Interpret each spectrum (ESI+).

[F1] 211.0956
m/z=190.9722; y=36
m/z=177.0372; y=36
m/z=170.9882; y=38
m/z=158.9153; y=50
m/z=149.0591; y=236; annotation=C9H9O2+ (loss of C2H6O2)
m/z=132.0930; y=41
m/z=131.0040; y=48
m/z=106.0373; y=135
m/z=105.0330; y=999; annotation=C7H5O+
m/z=77.0400; y=86
Tentatively 2-(2-Hydroxyethoxy)ethyl benzoate, O=C(OCCOCCO)c1ccccc1 (C11H14O4, [M+H]+). Class: Benzene and substituted derivatives. This scan alone may not settle the call. Confidence 0.67. RT 222 s.
Chance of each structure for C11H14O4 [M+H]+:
- 2-(2-Hydroxyethoxy)ethyl benzoate, O=C(OCCOCCO)c1ccccc1 (0.67)
- something else (0.33)

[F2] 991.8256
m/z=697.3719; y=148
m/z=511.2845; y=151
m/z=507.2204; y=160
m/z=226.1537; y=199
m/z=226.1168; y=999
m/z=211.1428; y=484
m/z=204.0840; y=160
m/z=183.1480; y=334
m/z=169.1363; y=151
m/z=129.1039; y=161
No confident match or formula. RT 300 s.

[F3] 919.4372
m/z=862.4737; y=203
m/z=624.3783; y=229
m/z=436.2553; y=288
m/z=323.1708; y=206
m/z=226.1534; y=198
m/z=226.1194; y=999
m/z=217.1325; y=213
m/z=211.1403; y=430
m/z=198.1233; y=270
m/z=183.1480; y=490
Unassigned. RT 301 s.

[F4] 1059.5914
m/z=697.3716; y=212
m/z=436.2614; y=250
m/z=323.1690; y=278
m/z=309.1547; y=217
m/z=268.1621; y=203; annotation=C9H18N9O+
m/z=226.1165; y=999; annotation=C8H14N6O2+•
m/z=211.1426; y=350; annotation=C11H19N2O2+
m/z=200.1430; y=199; annotation=C14H18N+
m/z=183.1472; y=423
m/z=169.1304; y=245
Ion formula probably C54H79N10O12+. This scan alone may not settle the call. Confidence 0.68. RT 302 s.
Chance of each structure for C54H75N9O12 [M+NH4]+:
- Ilamycin C2, CC=CCC1N=C(O)C(CC(C)C)N2C(=O)C(CC(C)C2O)N(C)C(=O)C(C)N=C(O)C(Cc2ccc(O)c([N+](=O)[O-])c2)N=C(O)C(CC(C)C)N(C)C(=O)C(Cc2cn(C(C)(C)C3CO3)c3ccccc23)N=C1O (0.15)
- something else (0.85)

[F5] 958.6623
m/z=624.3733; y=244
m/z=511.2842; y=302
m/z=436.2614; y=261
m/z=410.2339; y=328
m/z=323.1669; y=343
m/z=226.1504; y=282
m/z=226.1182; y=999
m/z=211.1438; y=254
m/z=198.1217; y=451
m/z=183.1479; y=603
Unassigned. RT 302 s.

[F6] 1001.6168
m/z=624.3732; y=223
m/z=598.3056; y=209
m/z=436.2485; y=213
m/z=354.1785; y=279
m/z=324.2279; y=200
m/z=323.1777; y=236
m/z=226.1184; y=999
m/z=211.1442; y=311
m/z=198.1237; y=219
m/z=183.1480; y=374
Unknown. RT 307 s.

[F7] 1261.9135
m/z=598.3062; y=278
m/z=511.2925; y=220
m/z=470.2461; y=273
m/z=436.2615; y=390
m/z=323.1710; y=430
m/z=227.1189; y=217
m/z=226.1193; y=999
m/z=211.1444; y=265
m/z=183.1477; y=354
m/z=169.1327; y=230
Low-mass fragments fit 169.1327 C9H17N2O+. RT 314 s.

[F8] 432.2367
m/z=230.9268; y=79
m/z=207.1049; y=60
m/z=205.9893; y=64
m/z=135.0789; y=485; annotation=C9H11O+
m/z=120.0859; y=78
m/z=119.0847; y=999; annotation=C9H11+
m/z=111.0430; y=65; annotation=C6H7O2+
m/z=107.0852; y=195; annotation=C8H11+
m/z=99.0433; y=71; annotation=C5H7O2+
m/z=91.0540; y=108; annotation=C7H7+
Ion formula C24H34NO6+; adduct and structure open. This scan alone may not settle the call. Confidence 0.94. RT 347 s.

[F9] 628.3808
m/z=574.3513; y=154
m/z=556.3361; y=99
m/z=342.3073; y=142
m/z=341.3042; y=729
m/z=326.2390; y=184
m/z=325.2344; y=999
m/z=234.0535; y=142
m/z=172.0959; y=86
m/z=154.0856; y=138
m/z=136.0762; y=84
Low-mass fragments fit 172.0959 C8H14NO3+, 154.0856 C8H12NO2+. RT 426 s.

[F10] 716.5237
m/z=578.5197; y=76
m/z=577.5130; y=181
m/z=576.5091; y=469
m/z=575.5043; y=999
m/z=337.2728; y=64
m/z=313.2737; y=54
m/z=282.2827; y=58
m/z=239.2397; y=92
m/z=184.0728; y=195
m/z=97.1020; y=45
Ion formula C39H75NO8P+; adduct and structure open. This scan alone may not settle the call. RT 537 s.

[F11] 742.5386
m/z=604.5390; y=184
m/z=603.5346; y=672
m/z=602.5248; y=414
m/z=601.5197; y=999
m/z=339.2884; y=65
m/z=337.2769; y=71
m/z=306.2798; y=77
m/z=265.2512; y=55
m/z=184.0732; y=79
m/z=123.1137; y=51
Ion formula C41H77NO8P+; adduct and structure open. RT 578 s.

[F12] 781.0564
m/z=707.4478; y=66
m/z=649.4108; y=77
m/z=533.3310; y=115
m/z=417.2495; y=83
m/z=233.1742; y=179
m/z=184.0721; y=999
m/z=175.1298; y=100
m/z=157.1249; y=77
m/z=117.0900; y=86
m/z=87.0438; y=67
Low-mass fragments fit 117.0900 C6H13O2+, 87.0438 C4H7O2+. RT 593 s.

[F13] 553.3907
m/z=553.3887; y=219; annotation=C30H58NaO5S+ precursor
m/z=551.6342; y=92
m/z=550.6244; y=169
m/z=314.1857; y=87
m/z=313.1822; y=999; annotation=C17H29O3S+
m/z=312.1770; y=68
m/z=296.2623; y=43
m/z=282.2926; y=42
m/z=211.1505; y=43; annotation=C13H23S+
m/z=99.0804; y=45; annotation=C6H11O+
Ion formula probably C30H58NaO5S+. This scan alone may not settle the call. Confidence 0.69. RT 602 s.
Chance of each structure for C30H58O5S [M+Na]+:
- Didodecyl 3,3'-sulphinylbispropionate, CCCCCCCCCCCCOC(=O)CC[S+]([O-])CCC(=O)OCCCCCCCCCCCC (0.24)
- something else (0.76)

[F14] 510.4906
m/z=508.5268; y=26
m/z=282.2791; y=182
m/z=265.2727; y=124
m/z=264.2679; y=999; annotation=C18H34N+
m/z=254.2487; y=21
m/z=253.2701; y=32
m/z=252.2698; y=45
m/z=236.2367; y=87; annotation=C16H30N+
m/z=224.2419; y=20
m/z=211.2101; y=25
Tentatively the lipid Cer 32:1;O2 (C32H63NO3, [M+H]+). Confidence 0.68. RT 612 s.

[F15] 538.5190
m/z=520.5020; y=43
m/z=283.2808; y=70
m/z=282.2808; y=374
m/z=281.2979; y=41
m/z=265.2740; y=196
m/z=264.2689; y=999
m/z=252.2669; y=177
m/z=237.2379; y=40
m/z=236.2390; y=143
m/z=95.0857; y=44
Ion formula C34H68NO3+; adduct and structure open. This scan alone may not settle the call. RT 644 s.

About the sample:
Species: Homo sapiens
Mass spectrometer: maXis
Method: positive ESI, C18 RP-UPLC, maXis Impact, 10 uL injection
Material: breast milk
Clinical group: healthy
Extract: methanol-water (4:1)
Repository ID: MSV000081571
